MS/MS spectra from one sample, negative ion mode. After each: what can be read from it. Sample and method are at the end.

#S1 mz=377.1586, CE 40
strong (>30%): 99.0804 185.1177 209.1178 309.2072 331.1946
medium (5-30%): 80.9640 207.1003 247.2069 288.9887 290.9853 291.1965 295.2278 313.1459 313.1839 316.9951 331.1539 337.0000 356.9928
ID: The ion is C18H24F3O5-. This ion alone may not settle the call. The spectrum may be mixed. Eluted at 397 s.

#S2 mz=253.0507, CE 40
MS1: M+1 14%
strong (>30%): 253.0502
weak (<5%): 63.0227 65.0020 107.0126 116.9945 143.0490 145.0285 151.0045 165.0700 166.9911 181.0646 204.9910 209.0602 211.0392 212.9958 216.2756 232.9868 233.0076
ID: C15H9O4-; most likely C15H10O4 as [M-H]-. No structure assigned. Eluted at 397 s.

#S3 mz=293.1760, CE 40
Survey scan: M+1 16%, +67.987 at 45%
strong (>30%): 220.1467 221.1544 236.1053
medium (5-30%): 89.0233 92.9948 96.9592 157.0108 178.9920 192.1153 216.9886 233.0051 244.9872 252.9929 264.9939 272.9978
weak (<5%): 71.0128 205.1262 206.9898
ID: The ion is C17H25O4-. A better scan would help confirm this. Eluted at 397 s.

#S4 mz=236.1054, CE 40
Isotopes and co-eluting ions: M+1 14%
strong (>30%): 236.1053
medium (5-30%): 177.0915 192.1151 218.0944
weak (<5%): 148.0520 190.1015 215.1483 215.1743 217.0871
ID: Ranked ion formulas (unconfirmed): C10H19ClNO3- 0.12. Precursor loses H2O to 218.0944, CO2 to 192.1151. Eluted at 398 s.

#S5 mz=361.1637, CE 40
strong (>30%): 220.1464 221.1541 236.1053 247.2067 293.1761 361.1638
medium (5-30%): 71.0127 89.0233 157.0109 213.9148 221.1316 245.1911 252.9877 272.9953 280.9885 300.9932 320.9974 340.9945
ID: Best ion formula, uncertain: C20H25O6-. The spectrum may be mixed. Eluted at 399 s.

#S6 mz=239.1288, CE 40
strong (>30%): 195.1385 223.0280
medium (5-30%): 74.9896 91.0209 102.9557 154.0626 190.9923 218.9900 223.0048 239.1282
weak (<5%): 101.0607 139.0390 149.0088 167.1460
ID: Best ion formula, uncertain: C13H19O4-. This spectrum alone may not be enough to confirm it. Much of the strong signal is not assigned to this ion. The spectrum may be mixed. Eluted at 399 s.

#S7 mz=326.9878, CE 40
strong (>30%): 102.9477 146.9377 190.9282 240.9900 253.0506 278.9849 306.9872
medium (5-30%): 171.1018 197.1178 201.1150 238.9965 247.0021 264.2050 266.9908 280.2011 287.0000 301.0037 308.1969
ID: No annotation. The spectrum may be mixed. Eluted at 399 s.

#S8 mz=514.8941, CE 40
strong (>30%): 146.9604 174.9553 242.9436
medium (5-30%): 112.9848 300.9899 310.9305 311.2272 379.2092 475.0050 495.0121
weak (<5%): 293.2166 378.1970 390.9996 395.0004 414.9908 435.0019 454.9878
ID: Likely inorganic or metal-containing ion. (p = 0.80) The spectrum may be mixed. Eluted at 400 s.

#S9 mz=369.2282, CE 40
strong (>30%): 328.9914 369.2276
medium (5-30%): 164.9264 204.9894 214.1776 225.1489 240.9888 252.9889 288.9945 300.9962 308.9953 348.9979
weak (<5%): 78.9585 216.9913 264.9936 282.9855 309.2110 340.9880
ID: No annotation. The spectrum may be mixed. Eluted at 400 s.

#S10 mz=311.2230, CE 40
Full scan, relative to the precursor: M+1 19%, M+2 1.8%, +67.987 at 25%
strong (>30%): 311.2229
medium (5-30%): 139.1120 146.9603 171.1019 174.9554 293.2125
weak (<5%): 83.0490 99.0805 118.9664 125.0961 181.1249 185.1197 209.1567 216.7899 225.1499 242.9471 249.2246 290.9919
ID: Unassigned. Eluted at 401 s.

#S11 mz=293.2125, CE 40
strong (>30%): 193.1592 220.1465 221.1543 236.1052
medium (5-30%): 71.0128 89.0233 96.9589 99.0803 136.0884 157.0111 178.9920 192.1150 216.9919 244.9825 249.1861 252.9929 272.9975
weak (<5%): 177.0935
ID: No annotation. The spectrum may be mixed. Eluted at 401 s.

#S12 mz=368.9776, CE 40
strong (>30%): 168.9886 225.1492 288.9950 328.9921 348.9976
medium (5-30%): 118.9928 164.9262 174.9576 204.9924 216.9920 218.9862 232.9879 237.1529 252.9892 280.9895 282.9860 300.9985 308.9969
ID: No annotation. The spectrum may be mixed. Eluted at 401 s.

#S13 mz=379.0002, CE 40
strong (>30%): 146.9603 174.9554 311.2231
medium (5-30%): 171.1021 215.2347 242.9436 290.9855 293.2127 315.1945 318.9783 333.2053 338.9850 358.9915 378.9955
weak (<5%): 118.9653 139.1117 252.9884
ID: Likely inorganic or metal-containing ion. (p = 0.80) The spectrum may be mixed. Eluted at 403 s.

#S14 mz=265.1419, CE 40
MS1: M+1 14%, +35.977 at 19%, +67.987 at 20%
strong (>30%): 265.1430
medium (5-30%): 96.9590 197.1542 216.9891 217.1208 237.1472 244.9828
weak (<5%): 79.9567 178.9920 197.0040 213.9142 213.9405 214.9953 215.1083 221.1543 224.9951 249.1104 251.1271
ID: Best ion formula, uncertain: C15H21O4-. Eluted at 403 s.

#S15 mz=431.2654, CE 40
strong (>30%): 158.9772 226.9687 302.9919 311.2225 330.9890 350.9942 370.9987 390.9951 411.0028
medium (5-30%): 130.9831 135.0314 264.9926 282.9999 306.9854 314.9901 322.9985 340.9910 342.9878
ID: Best ion formula, uncertain: C22H39O8-. Much of the strong signal is not assigned to this ion. The spectrum may be mixed. Eluted at 403 s.

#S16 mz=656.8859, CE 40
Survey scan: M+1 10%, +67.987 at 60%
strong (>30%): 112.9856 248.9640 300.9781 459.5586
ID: Likely inorganic or metal-containing ion. (p = 0.65). Eluted at 404 s.

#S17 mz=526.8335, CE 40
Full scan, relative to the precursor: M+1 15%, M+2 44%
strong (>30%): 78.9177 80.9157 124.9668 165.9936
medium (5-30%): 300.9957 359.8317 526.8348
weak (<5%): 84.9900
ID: Likely inorganic or metal-containing ion. (p = 0.80). Eluted at 404 s.

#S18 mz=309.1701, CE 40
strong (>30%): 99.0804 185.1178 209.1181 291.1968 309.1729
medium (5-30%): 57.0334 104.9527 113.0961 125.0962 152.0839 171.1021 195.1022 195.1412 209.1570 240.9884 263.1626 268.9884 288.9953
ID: The ion is C17H25O5-. This ion alone may not settle the call. The spectrum may be mixed. Eluted at 404 s.

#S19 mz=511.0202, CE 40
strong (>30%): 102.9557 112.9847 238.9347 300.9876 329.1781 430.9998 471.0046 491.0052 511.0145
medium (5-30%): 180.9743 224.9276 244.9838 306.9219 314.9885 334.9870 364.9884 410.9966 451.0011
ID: Likely inorganic or metal-containing ion. A better scan would help confirm this. (p = 0.78) The spectrum may be mixed. Eluted at 405 s.

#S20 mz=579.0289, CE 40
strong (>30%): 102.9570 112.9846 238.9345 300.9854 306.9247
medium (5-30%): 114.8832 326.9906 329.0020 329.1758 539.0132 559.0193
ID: Likely inorganic or metal-containing ion. (p = 0.80) The spectrum may be mixed. Eluted at 405 s.

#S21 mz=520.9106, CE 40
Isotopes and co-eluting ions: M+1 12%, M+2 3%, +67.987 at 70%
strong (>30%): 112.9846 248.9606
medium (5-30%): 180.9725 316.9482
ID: Likely inorganic or metal-containing ion. (p = 0.80). Eluted at 405 s.

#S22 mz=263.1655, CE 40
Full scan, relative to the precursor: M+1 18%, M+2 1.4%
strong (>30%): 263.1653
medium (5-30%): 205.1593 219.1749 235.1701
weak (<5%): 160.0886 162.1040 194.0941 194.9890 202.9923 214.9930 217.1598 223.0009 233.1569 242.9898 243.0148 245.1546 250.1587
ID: Precursor loses CO to 235.1701, CO2 to 219.1749. Eluted at 406 s.

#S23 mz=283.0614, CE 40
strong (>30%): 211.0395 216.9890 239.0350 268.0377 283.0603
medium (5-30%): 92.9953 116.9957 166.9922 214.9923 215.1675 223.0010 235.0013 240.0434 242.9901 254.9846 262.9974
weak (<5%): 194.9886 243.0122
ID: C16H11O5-; most likely C16H12O5 as [M-H]-. No structure assigned. The spectrum may be mixed. Eluted at 406 s.

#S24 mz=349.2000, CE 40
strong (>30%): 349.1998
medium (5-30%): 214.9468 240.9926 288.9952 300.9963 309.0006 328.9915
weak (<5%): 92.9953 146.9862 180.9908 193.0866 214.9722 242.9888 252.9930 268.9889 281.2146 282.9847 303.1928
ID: Best ion formula, uncertain: C20H29O5-. The spectrum may be mixed. Eluted at 407 s.

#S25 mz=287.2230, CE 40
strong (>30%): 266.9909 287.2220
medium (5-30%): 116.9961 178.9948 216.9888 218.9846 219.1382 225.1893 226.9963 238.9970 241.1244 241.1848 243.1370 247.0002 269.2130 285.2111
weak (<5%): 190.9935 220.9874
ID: Best ion formula, uncertain: C16H31O4-. The spectrum may be mixed. Eluted at 407 s.

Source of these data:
Sample origin: Triticum aestivum
MS platform: Thermo Q Exactive HF-X Orbitrap
Preparation in this study: Grains (100 mg) ground in liquid nitrogen, extracted with 80% methanol, diluted to 53% methanol. Hypersil Gold C18 column, 12-min gradient, Q Exactive HF-X, positive and negative polarity.
Method: negative polarity, C18
Strain: Zhoumai 22
Extract: 80% methanol
Material: grain
Sample metadata: cultivar: ZM22
Dataset: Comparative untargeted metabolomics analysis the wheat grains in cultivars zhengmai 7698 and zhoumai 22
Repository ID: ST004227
